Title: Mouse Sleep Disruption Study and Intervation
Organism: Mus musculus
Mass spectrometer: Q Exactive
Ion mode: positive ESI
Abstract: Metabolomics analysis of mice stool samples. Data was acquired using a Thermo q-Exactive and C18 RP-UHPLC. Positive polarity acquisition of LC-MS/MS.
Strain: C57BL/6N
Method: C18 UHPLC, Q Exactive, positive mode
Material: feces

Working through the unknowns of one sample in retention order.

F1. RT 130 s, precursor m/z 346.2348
70.0655(49) "C4H8N+"
72.0811(63) "C4H10N+"
74.0604(78) "C3H8NO+"
84.0446(34)
84.0810(39)
86.0966(299) "C5H12N+"
101.0711(142) "C4H9N2O+"
120.0808(53)
129.1023(27)
142.1228(57) "C8H16NO+"
143.1178(57) "C7H15N2O+"
187.1442(1000) "C9H19N2O2+ loss of C7H13NO3"
188.1478(101)
215.1393(203) "C10H19N2O3+ loss of C6H13NO2"
[M+H]+ of C16H31N3O5; a weak lead is Thr-Leu-Ile, CCC(C)C(NC(=O)C(CC(C)C)NC(=O)C(N)C(C)O)C(=O)O or something close to it. Likely class: Polypeptides. Estimated probability 0.52.
Candidates for C16H31N3O5 [M+H]+, with the chance of each: Thr-Ile-Ile, CCC(C)C(NC(=O)C(NC(=O)C(N)C(C)O)C(C)CC)C(=O)O: 0.13 | Thr-Ile-Leu, CCC(C)C(NC(=O)C(N)C(C)O)C(=O)NC(CC(C)C)C(=O)O: 0.07 | Thr-Leu-Ile, CCC(C)C(NC(=O)C(CC(C)C)NC(=O)C(N)C(C)O)C(=O)O: 0.05 | not listed: 0.75

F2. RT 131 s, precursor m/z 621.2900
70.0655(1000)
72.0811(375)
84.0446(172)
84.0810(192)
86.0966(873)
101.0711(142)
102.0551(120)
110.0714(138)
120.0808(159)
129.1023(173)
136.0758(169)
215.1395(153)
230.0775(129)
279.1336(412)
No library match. No confident formula. By mass alone: 102.0551 C4H8NO2+, 101.0711 C4H9N2O+, 86.0966 C5H12N+, 84.0810 C5H10N+, 84.0446 C4H6NO+, 72.0811 C4H10N+, 70.0655 C4H8N+. Possible markers: 84.0810 (lysine or pipecolate immonium), 84.0446 (glutamate or glutamine fragment), 70.0655 (proline immonium).

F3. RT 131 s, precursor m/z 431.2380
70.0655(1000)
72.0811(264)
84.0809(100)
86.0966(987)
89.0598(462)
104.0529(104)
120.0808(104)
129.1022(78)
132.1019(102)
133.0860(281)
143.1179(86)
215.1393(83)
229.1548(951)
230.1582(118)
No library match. Ranked ion formulas (unconfirmed): C20H35N2O8+ (score 0.20, explains 89%). By mass alone: 89.0598 C4H9O2+, 86.0966 C5H12N+, 84.0809 C5H10N+, 72.0811 C4H10N+, 70.0655 C4H8N+. Possible markers: 89.0598 (polyethylene glycol unit), 86.0966 (leucine or isoleucine immonium), 70.0655 (proline immonium).

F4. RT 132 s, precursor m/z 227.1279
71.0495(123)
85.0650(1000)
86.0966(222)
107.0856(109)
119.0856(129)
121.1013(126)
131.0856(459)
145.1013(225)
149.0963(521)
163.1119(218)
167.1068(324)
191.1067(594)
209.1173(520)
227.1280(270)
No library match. No confident formula. Precursor loses H2O to 209.1173, 2 H2O to 191.1067, C2H4O2 to 167.1068, CH2O2 + H2O to 163.1119. By mass alone: 121.1013 C9H13+, 119.0856 C9H11+, 107.0856 C8H11+, 86.0966 C5H12N+, 85.0650 C5H9O+, 71.0495 C4H7O+. Possible markers: 86.0966 (leucine or isoleucine immonium).

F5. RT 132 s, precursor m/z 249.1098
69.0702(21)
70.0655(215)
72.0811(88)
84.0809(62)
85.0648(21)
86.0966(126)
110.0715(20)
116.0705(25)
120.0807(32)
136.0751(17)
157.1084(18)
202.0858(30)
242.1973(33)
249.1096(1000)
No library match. Ranked ion formulas (unconfirmed): C10H13N6O2+ (score 0.35, explains 92%). By mass alone: 157.1084 C6H13N4O+, 116.0705 C5H10NO2+, 86.0966 C5H12N+, 84.0809 C5H10N+, 72.0811 C4H10N+, 70.0655 C4H8N+, 69.0702 C5H9+. Possible markers: 86.0966 (leucine or isoleucine immonium), 84.0809 (lysine or pipecolate immonium), 70.0655 (proline immonium).

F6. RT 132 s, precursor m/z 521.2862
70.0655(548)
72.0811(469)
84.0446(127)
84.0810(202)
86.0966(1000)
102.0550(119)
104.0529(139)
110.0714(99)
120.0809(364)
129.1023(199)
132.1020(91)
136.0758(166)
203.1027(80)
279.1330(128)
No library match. Ranked ion formulas (unconfirmed): C27H41N2O8+ (score 0.29, explains 92%). By mass alone: 102.0550 C4H8NO2+, 86.0966 C5H12N+, 84.0810 C5H10N+, 84.0446 C4H6NO+, 72.0811 C4H10N+, 70.0655 C4H8N+. Possible markers: 86.0966 (leucine or isoleucine immonium), 84.0810 (lysine or pipecolate immonium), 70.0655 (proline immonium).

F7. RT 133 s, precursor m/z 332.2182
60.0448(58) "C2H6NO+"
86.0966(379) "C5H12N+"
87.0554(77) "C3H7N2O+"
87.0998(21)
128.1070(53) "C7H14NO+"
132.1019(54) "C6H14NO2+"
149.0598(27)
173.1286(1000) "C8H17N2O2+ loss of C7H13NO3"
174.1321(91)
201.1233(213) "C9H17N2O3+ loss of C6H13NO2"
202.1268(21)
[M+H]+ of C15H29N3O5; a weak lead is Ser-Ile-Leu, CCC(C)C(NC(=O)C(N)CO)C(=O)NC(CC(C)C)C(=O)O or something close to it. Likely class: Carboxylic acids and derivatives. Estimated probability 0.51.
Candidates for C15H29N3O5 [M+H]+, with the chance of each: Ser-Ile-Ile, CCC(C)C(NC(=O)C(NC(=O)C(N)CO)C(C)CC)C(=O)O: 0.16 | Ser-Ile-Leu, CCC(C)C(NC(=O)C(N)CO)C(=O)NC(CC(C)C)C(=O)O: 0.10 | Ser-Leu-Leu, CC(C)CC(NC(=O)C(CC(C)C)NC(=O)C(N)CO)C(=O)O: 0.04 | Ser-Leu-Ile, CCC(C)C(NC(=O)C(CC(C)C)NC(=O)C(N)CO)C(=O)O: 0.04 | not listed: 0.66

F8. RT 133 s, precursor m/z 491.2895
70.0655(1000) "C4H8N+"
72.0811(302) "C4H10N+"
84.0446(71) "C4H6NO+"
84.0809(101) "C5H10N+"
86.0966(644) "C5H12N+"
104.0529(58)
110.0713(83) "C5H8N3+"
120.0808(144)
129.1023(97)
136.0758(73) "C8H10NO+"
169.1337(42) "C9H17N2O+"
185.1650(89) "C10H21N2O+"
279.1335(661) "C14H19N2O4+"
280.1365(100)
Ion formula probably C25H39N4O6+. A better scan would help confirm this. Estimated probability 0.71.

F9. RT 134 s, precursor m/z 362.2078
70.0655(1000) "C4H8N+"
72.0811(329) "C4H10N+"
84.0810(87) "C5H10N+"
86.0966(493) "C5H12N+"
104.0529(155)
120.0808(191)
129.1023(79)
155.1181(97) "C8H15N2O+"
169.1337(237) "C9H17N2O+ loss of C10H11NO3"
197.1285(158) "C10H17N2O2+ loss of C9H11NO2"
217.1369(168)
263.1389(496) "C14H19N2O3+ loss of C5H9NO"
264.1423(81)
362.2090(82) "C19H28N3O4+ precursor"
Likely formula C19H27N3O4 ([M+H]+, ion C19H28N3O4+). Estimated probability 0.79.
Candidates for C19H27N3O4 [M+H]+, with the chance of each: Pro-Phe-Val, CC(C)C(NC(=O)C(Cc1ccccc1)NC(=O)C1CCCN1)C(=O)O: 0.09 | Phe-Pro-Val, CC(C)C(NC(=O)C1CCCN1C(=O)C(N)Cc1ccccc1)C(=O)O: 0.03 | not listed: 0.88

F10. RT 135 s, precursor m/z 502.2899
70.0655(387) "C4H8N+"
72.0811(333) "C4H10N+"
84.0445(114) "C4H6NO+"
84.0810(145) "C5H10N+"
86.0966(1000) "C5H12N+"
87.0554(81) "C3H7N2O+"
102.0551(88) "C4H8NO2+"
120.0809(124)
129.1022(128)
143.1180(147) "C7H15N2O+"
157.1338(90) "C8H17N2O+"
173.1286(110) "C8H17N2O2+"
215.1393(85) "C10H19N2O3+"
247.1111(96) "C18H15O+"
Likely formula C27H39N3O6 ([M+H]+, ion C27H40N3O6+). A better scan would help confirm this. Estimated probability 0.79.

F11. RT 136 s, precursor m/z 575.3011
70.0655(381) "C4H8N+"
72.0811(283) "C4H10N+"
84.0446(131) "C4H6NO+"
84.0810(148) "C5H10N+"
86.0966(1000) "C5H12N+"
102.0551(105) "C4H8NO2+"
120.0808(121)
129.1024(122)
132.1020(92) "C6H14NO2+"
136.0758(116) "C8H10NO+"
157.1338(109) "C8H17N2O+"
173.1287(177) "C8H17N2O2+"
201.1235(138) "C9H17N2O3+"
229.1548(89) "C11H21N2O3+"
Ion formula probably C24H43N6O10+. A better scan would help confirm this. Estimated probability 0.73.

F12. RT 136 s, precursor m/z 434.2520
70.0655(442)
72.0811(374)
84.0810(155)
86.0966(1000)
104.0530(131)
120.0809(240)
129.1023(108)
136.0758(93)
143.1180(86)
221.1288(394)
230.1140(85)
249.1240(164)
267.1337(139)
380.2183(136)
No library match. No confident formula. By mass alone: 86.0966 C5H12N+, 84.0810 C5H10N+, 72.0811 C4H10N+, 70.0655 C4H8N+. Possible markers: 86.0966 (leucine or isoleucine immonium), 84.0810 (lysine or pipecolate immonium), 70.0655 (proline immonium).

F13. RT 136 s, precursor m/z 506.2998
70.0655(429) "C4H8N+"
72.0811(311) "C4H10N+"
84.0446(116) "C4H6NO+"
84.0810(197) "C5H10N+"
86.0966(1000) "C5H12N+"
110.0714(91) "C5H8N3+"
120.0808(354)
129.1023(224)
132.1020(153) "C6H14NO2+"
136.0757(138) "C8H10NO+"
164.1072(139) "C10H14NO+"
199.1805(97) "C11H23N2O+"
263.1760(100) "C15H23N2O2+"
422.2656(93) "C22H36N3O5+ loss of C3H4N2O"
Ion formula probably C25H40N5O6+. A better scan would help confirm this. Estimated probability 0.71.
Candidates for C25H39N5O6 [M+H]+, with the chance of each: CCC(C)C(N)C(=O)NC(C(=O)NC(CCC(N)=O)C(=O)NC(Cc1ccccc1)C(=O)O)C(C)C (in silico): 0.12 | not listed: 0.88

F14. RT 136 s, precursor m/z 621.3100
70.0655(673) "C4H8N+"
72.0811(343) "C4H10N+"
84.0446(125) "C4H6NO+"
84.0810(178) "C5H10N+"
86.0966(1000) "C5H12N+"
101.0710(96) "C4H9N2O+"
110.0714(94) "C5H8N3+"
120.0810(206)
129.1024(160)
136.0758(242) "C8H10NO+"
183.1494(96) "C10H19N2O+"
199.1806(170) "C11H23N2O+"
227.1758(144) "C12H23N2O2+"
237.1234(194) "C12H17N2O3+"
Ion formula probably C30H45N4O10+. Another ion of the same compound would help confirm this. Estimated probability 0.62.

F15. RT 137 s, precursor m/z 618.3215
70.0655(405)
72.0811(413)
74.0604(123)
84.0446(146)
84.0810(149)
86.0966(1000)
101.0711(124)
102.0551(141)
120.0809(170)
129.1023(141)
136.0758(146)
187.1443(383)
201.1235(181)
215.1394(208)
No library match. No confident formula. By mass alone: 102.0551 C4H8NO2+, 101.0711 C4H9N2O+, 86.0966 C5H12N+, 84.0810 C5H10N+, 84.0446 C4H6NO+, 74.0604 C3H8NO+, 72.0811 C4H10N+, 70.0655 C4H8N+. Possible markers: 86.0966 (leucine or isoleucine immonium), 70.0655 (proline immonium).

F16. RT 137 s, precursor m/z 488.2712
70.0655(259) "C4H8N+"
72.0811(244) "C4H10N+"
84.0446(73) "C4H6NO+"
84.0810(84) "C5H10N+"
86.0966(1000) "C5H12N+"
87.0998(57)
120.0809(66)
129.1023(95)
132.1021(67) "C6H14NO2+"
136.0758(71) "C8H10NO+"
173.0559(285) "C6H9N2O4+"
199.0715(69) "C8H11N2O4+"
244.0929(376) "C9H14N3O5+"
245.1862(96) "C12H25N2O3+"
Ion formula probably C21H38N5O8+. Estimated probability 0.61.

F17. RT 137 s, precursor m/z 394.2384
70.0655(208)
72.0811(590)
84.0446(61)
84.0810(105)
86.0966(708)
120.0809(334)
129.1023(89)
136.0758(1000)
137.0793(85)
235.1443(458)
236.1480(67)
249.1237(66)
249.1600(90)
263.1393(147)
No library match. No confident formula. By mass alone: 86.0966 C5H12N+, 84.0810 C5H10N+, 84.0446 C4H6NO+, 72.0811 C4H10N+, 70.0655 C4H8N+. Possible markers: 86.0966 (leucine or isoleucine immonium), 70.0655 (proline immonium).

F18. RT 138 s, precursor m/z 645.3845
70.0655(191) "C4H8N+"
72.0811(477) "C4H10N+"
86.0966(1000) "C5H12N+"
143.1180(175) "C7H15N2O+"
171.1130(313) "C8H15N2O2+"
187.1442(242) "C9H19N2O2+"
215.1394(133) "C10H19N2O3+"
254.1499(461) "C12H20N3O3+"
261.1442(134) "C11H21N2O5+"
268.1653(110) "C13H22N3O3+"
272.1604(269) "C12H22N3O4+"
339.2393(114)
367.2343(198)
385.2458(114)
Likely formula C29H52N6O10 ([M+H]+, ion C29H53N6O10+). Estimated probability 0.76.

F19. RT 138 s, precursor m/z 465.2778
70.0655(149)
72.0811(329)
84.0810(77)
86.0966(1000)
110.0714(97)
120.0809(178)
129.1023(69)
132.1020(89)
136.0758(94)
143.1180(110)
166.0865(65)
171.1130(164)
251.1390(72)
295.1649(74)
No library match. Ranked ion formulas (unconfirmed): C25H41N2O4S+ (score 0.25, explains 92%). By mass alone: 86.0966 C5H12N+, 84.0810 C5H10N+, 72.0811 C4H10N+, 70.0655 C4H8N+. Possible markers: 86.0966 (leucine or isoleucine immonium).

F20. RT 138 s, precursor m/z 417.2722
70.0655(219) "C4H8N+"
72.0811(312) "C4H10N+"
74.0604(59) "C3H8NO+"
84.0446(78) "C4H6NO+"
84.0810(114) "C5H10N+"
86.0966(1000) "C5H12N+"
87.0999(64)
120.0809(171)
129.1024(93)
132.1021(79) "C6H14NO2+"
143.1181(93) "C7H15N2O+"
200.1396(58) "C9H18N3O2+"
201.1237(47) "C9H17N2O3+"
229.1552(67) "C11H21N2O3+ loss of C8H16N2O3"
Likely formula C19H36N4O6 ([M+H]+, ion C19H37N4O6+). Likely class: Polypeptides. Estimated probability 0.87.

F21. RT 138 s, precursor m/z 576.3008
70.0655(433) "C4H8N+"
72.0811(343) "C4H10N+"
74.0604(122) "C3H8NO+"
84.0446(148) "C4H6NO+"
84.0810(178) "C5H10N+"
86.0966(1000) "C5H12N+"
102.0551(137) "C4H8NO2+"
120.0809(177)
129.1023(187)
136.0758(154) "C8H10NO+"
173.1287(127) "C8H17N2O2+"
187.1443(128) "C9H19N2O2+"
201.1234(124) "C9H17N2O3+"
229.1548(117) "C11H21N2O3+"
Ion formula probably C26H43N5NaO8+. Another ion of the same compound would help confirm this. Estimated probability 0.54.

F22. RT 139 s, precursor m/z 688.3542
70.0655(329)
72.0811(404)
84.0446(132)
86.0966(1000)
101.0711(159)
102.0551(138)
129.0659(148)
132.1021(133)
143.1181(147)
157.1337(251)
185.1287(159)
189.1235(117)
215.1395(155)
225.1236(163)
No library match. No confident formula. By mass alone: 157.1337 C8H17N2O+, 143.1181 C7H15N2O+, 132.1021 C6H14NO2+, 129.0659 C5H9N2O2+, 102.0551 C4H8NO2+, 101.0711 C4H9N2O+, 86.0966 C5H12N+, 84.0446 C4H6NO+, 72.0811 C4H10N+, 70.0655 C4H8N+. Possible markers: 86.0966 (leucine or isoleucine immonium), 70.0655 (proline immonium).

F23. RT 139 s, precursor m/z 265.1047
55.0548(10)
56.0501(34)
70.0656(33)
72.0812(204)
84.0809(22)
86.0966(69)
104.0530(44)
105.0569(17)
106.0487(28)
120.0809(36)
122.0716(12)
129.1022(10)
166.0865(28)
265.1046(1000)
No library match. No confident formula. By mass alone: 86.0966 C5H12N+, 84.0809 C5H10N+, 72.0812 C4H10N+, 70.0656 C4H8N+, 56.0501 C3H6N+, 55.0548 C4H7+. Possible markers: 86.0966 (leucine or isoleucine immonium), 70.0656 (proline immonium).

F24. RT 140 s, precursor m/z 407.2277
70.0655(188) "C4H8N+"
72.0811(145) "C4H10N+"
84.0446(74) "C4H6NO+"
84.0810(86) "C5H10N+"
86.0966(1000) "C5H12N+"
120.0809(323)
129.0659(81) "C5H9N2O2+"
129.1023(83)
166.0865(316) "C9H12NO2+"
171.1130(89) "C8H15N2O2+"
196.1446(138) "C10H18N3O+"
197.1288(128) "C10H17N2O2+"
199.1806(179) "C11H23N2O+"
214.1553(85) "C10H20N3O2+ loss of C10H11NO3"
[M+H]+ of C20H30N4O5; a weak lead is Leu-Gln-Phe, CC(C)CC(N)C(=O)NC(CCC(N)=O)C(=O)NC(Cc1ccccc1)C(=O)O or something close to it. A better scan would help confirm this. Estimated probability 0.51.
Candidates for C20H30N4O5 [M+H]+, with the chance of each: Ile-Gln-Phe, CCC(C)C(N)C(=O)NC(CCC(N)=O)C(=O)NC(Cc1ccccc1)C(=O)O: 0.30 | Leu-Gln-Phe, CC(C)CC(N)C(=O)NC(CCC(N)=O)C(=O)NC(Cc1ccccc1)C(=O)O: 0.10 | not listed: 0.60

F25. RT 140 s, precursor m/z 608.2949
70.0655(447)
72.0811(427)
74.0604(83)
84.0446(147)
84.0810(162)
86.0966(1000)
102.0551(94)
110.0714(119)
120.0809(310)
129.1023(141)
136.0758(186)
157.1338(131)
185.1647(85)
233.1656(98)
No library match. No confident formula. By mass alone: 157.1338 C8H17N2O+, 110.0714 C5H8N3+, 102.0551 C4H8NO2+, 86.0966 C5H12N+, 84.0810 C5H10N+, 84.0446 C4H6NO+, 74.0604 C3H8NO+, 72.0811 C4H10N+, 70.0655 C4H8N+. Possible markers: 86.0966 (leucine or isoleucine immonium), 84.0810 (lysine or pipecolate immonium), 70.0655 (proline immonium).

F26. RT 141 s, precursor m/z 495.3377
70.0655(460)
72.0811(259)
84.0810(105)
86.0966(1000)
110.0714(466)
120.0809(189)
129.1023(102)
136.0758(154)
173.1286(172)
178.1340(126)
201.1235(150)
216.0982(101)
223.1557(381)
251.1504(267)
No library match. No confident formula. By mass alone: 86.0966 C5H12N+, 84.0810 C5H10N+, 72.0811 C4H10N+, 70.0655 C4H8N+. Possible markers: 86.0966 (leucine or isoleucine immonium), 70.0655 (proline immonium).

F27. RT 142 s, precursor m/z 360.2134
70.0655(46) "C4H8N+"
72.0811(55) "C4H10N+"
86.0966(529) "C5H12N+"
88.0394(35)
120.0809(31)
132.1020(88) "C6H14NO2+"
141.1023(72) "C7H13N2O+"
143.1181(33)
156.1021(53) "C8H14NO2+"
183.1130(91) "C9H15N2O2+ loss of C7H15NO4"
186.1238(42) "C8H16N3O2+ loss of C8H14O4"
201.1235(1000) "C9H17N2O3+ loss of C7H13NO3"
202.1269(101)
229.1185(192) "C10H17N2O4+ loss of C6H13NO2"
[M+H]+ of C16H29N3O6; a weak lead is Asp-Leu-Ile, CCC(C)C(NC(=O)C(CC(C)C)NC(=O)C(N)CC(=O)O)C(=O)O or something close to it. Likely class: Polypeptides. Estimated probability 0.51.
Candidates for C16H29N3O6 [M+H]+, with the chance of each: Asp-Ile-Ile, CCC(C)C(NC(=O)C(NC(=O)C(N)CC(=O)O)C(C)CC)C(=O)O: 0.11 | Asp-Leu-Ile, CCC(C)C(NC(=O)C(CC(C)C)NC(=O)C(N)CC(=O)O)C(=O)O: 0.08 | Asp-Leu-Leu, CC(C)CC(NC(=O)C(CC(C)C)NC(=O)C(N)CC(=O)O)C(=O)O: 0.07 | Asp-Ile-Leu, CCC(C)C(NC(=O)C(N)CC(=O)O)C(=O)NC(CC(C)C)C(=O)O: 0.07 | not listed: 0.67

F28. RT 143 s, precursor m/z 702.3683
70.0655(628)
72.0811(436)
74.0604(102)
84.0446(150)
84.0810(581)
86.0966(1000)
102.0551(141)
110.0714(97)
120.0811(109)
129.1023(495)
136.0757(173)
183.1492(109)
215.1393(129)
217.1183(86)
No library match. No confident formula. By mass alone: 102.0551 C4H8NO2+, 86.0966 C5H12N+, 84.0810 C5H10N+, 84.0446 C4H6NO+, 74.0604 C3H8NO+, 72.0811 C4H10N+, 70.0655 C4H8N+. Possible markers: 86.0966 (leucine or isoleucine immonium), 84.0810 (lysine or pipecolate immonium), 84.0446 (glutamate or glutamine fragment).

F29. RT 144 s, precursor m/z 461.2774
70.0655(265) "C4H8N+"
72.0811(430) "C4H10N+"
84.0446(85) "C4H6NO+"
84.0810(117) "C5H10N+"
86.0966(1000) "C5H12N+"
120.0809(177)
129.1023(101)
150.0585(83) "C5H12NO2S+"
173.1287(212) "C8H17N2O2+"
185.1651(180) "C10H21N2O+"
201.1235(119) "C9H17N2O3+"
213.1601(144) "C11H21N2O2+"
243.1339(136) "C11H19N2O4+"
249.1268(129)
Ion formula probably C21H41N4O5S+. A better scan would help confirm this. Estimated probability 0.74.
